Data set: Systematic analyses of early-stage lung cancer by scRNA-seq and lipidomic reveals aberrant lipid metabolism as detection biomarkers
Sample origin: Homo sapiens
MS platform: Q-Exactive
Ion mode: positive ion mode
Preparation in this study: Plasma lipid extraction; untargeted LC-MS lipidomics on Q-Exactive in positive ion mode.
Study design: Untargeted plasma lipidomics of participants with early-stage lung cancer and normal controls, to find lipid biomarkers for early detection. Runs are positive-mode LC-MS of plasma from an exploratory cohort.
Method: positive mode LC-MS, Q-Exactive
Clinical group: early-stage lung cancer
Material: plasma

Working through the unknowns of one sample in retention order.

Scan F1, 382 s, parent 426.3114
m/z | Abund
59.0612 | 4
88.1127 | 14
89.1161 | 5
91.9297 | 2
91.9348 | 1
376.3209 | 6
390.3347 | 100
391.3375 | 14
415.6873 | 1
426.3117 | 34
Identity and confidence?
Mass differences fit HCl to 390.3347. By mass alone: 88.1127 C5H14N+. No formula scored well. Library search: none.

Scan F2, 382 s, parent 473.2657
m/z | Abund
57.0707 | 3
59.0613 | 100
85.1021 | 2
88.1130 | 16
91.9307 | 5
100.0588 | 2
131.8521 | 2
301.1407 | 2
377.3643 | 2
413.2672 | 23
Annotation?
By mass alone: 88.1130 C5H14N+, 59.0613 C2H7N2+. Ranked ion formulas (unconfirmed): C26H37N2O6+ 0.18. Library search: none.

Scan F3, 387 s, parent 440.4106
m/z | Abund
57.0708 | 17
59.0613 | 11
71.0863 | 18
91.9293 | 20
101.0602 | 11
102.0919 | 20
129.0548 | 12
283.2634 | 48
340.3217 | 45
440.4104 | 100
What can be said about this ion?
Likely formula C27H53NO3 ([M+H]+, ion C27H54NO3+). A better scan would help confirm this. (p = 0.91).
Chance of each structure for C27H53NO3 [M+H]+: 18% CCCCCCCCCCCCCCCC(=O)OCCN1C(C)(C)CC(O)CC1(C)C (in silico); 82% other
Annotated peaks: 440.4104 precursor; 340.3217 C21H42NO2+ loss of C6H12O; 283.2634 C18H35O2+ loss of C9H19NO; 129.0548 C6H9O3+; 102.0919 C5H12NO+; 101.0602 C5H9O2+; 71.0863 C5H11+; 57.0708 C4H9+
